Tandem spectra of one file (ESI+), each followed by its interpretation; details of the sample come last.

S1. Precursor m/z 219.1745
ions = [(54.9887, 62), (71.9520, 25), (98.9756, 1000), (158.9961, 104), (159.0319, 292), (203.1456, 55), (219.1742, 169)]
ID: Best ion formula, uncertain: C15H23O+. This spectrum alone may not be enough to confirm it. Much of the strong signal is not assigned to this ion. Retention time: 18.6 min.

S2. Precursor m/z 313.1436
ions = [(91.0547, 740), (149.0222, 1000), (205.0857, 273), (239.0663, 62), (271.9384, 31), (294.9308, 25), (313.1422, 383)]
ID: Assigned ions: 205.0857 C12H13O3+, 149.0222 C8H5O3+, 91.0547 C7H7+. [M+H]+ of C19H20O4; probably Benzyl butyl phthalate, CCCCOC(=O)c1ccccc1C(=O)OCc1ccccc1 or a near isomer. Retention time: 18.6 min.
Possible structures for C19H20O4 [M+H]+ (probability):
  Benzyl butyl phthalate, CCCCOC(=O)c1ccccc1C(=O)OCc1ccccc1 (45%)
  not listed (55%)

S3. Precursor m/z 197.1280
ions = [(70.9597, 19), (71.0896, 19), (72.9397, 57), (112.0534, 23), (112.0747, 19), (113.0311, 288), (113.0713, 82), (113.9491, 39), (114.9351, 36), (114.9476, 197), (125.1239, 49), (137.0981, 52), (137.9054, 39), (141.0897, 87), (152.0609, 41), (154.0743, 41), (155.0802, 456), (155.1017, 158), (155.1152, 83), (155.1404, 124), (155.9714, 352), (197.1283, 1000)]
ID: Neutral losses: C3H6 to 155.0802. Best ion formula, uncertain: C10H17N2O2+. This scan alone may not settle the call. Retention time: 18.7 min.

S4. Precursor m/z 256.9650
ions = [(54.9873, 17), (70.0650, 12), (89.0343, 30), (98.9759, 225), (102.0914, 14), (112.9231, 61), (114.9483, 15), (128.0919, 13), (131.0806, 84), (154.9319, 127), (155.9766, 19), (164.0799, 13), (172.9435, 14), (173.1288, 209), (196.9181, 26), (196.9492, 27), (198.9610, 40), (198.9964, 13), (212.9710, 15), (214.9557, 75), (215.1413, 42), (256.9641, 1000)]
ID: Likely inorganic or metal-containing ion. Retention time: 18.6 min.

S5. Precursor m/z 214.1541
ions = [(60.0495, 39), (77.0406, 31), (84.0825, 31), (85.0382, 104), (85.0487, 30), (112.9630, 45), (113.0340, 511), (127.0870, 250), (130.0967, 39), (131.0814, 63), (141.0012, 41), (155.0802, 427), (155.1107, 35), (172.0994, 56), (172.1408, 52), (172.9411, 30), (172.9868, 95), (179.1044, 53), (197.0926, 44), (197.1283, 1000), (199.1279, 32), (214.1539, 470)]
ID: Neutral losses: NH3 to 197.1283, C3H9N to 155.0802. Best ion formula, uncertain: C10H20N3O2+. Retention time: 18.5 min.

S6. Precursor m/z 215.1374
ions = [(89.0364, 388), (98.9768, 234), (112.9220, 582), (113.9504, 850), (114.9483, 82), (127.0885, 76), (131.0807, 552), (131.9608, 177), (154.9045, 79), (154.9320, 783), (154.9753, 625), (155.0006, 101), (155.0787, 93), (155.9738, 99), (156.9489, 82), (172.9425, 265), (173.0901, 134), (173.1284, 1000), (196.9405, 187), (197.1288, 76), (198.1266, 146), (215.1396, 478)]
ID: Neutral losses: C3H6 to 173.0901. Small ions: 131.0807 C5H11N2O2+. Retention time: 18.3 min.

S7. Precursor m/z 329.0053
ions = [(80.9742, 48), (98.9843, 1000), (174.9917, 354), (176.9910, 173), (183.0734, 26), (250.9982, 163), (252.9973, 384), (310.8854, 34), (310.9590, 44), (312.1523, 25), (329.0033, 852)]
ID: Best ion formula, uncertain: C9H19Cl3O4P+. What was isolated is the M+2 isotope of that ion. Retention time: 18.7 min.

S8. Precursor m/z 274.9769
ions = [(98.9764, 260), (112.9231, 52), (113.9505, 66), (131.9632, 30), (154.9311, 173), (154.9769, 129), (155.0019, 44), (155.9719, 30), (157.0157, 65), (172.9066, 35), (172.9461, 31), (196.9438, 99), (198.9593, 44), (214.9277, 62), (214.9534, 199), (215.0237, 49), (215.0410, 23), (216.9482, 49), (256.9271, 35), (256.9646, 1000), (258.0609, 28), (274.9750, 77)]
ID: Likely inorganic or metal-containing ion. Retention time: 18.4 min.

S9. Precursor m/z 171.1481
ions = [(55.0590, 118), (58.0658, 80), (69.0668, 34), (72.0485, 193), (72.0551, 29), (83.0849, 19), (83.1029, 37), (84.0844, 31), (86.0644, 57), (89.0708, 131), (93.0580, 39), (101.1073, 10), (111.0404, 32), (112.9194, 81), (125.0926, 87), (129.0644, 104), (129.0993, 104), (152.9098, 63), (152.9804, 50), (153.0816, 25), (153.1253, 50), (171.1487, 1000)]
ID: Ion formula C9H19N2O+; adduct and structure open. This scan alone may not settle the call. Retention time: 18.7 min.

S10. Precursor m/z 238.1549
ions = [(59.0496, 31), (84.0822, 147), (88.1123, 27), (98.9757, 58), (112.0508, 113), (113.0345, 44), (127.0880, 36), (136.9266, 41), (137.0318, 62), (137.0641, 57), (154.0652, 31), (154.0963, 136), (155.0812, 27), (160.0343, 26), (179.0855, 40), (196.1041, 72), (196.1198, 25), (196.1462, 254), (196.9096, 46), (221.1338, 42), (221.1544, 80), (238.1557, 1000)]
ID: Best ion formula, uncertain: C12H20N3O2+. Another ion of the same compound would help confirm this. Retention time: 18.5 min.

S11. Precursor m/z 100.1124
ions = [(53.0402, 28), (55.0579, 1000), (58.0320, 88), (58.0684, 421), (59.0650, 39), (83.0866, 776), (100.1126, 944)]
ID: Neutral losses: NH3 to 83.0866. Ion formula C6H14N+; adduct and structure open. Retention time: 18.7 min.

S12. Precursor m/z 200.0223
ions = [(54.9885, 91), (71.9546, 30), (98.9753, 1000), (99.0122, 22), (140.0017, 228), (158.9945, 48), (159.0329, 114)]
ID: Reads as calcium adduct ion (CaC6H10NO4+). Retention time: 18.7 min.

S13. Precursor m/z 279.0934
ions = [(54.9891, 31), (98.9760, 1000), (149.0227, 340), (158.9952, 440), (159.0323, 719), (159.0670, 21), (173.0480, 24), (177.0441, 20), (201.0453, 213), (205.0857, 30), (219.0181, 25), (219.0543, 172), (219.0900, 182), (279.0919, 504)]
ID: Likely metal adduct ion. Retention time: 18.6 min.

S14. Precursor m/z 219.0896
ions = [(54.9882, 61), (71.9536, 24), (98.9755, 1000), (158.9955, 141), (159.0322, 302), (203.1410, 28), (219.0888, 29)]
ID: Likely metal adduct ion. Retention time: 18.3 min.

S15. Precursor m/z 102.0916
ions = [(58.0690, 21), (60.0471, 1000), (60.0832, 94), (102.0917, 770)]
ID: Best ion formula, uncertain: C5H12NO+. Retention time: 18.7 min.

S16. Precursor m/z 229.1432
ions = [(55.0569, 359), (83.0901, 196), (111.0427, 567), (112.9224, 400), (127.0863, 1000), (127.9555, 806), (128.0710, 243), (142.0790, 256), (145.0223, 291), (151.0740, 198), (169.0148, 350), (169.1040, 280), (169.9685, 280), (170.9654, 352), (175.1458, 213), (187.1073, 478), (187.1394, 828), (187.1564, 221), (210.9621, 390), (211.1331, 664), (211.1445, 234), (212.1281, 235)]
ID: Neutral losses: H2O to 211.1331. Best ion formula, uncertain: C12H21O4+. This spectrum alone may not be enough to confirm it. Retention time: 18.7 min.

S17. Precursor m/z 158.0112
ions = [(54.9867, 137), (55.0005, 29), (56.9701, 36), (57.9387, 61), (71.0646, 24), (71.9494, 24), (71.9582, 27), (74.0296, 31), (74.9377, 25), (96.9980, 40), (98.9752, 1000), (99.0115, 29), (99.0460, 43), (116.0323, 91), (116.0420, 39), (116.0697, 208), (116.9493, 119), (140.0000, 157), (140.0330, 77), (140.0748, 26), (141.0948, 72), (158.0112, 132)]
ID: Reads as calcium adduct ion (CaC2H9NO3Na+). Retention time: 18.7 min.

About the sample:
Source: Homo sapiens
Sample metadata: material: plasma
Data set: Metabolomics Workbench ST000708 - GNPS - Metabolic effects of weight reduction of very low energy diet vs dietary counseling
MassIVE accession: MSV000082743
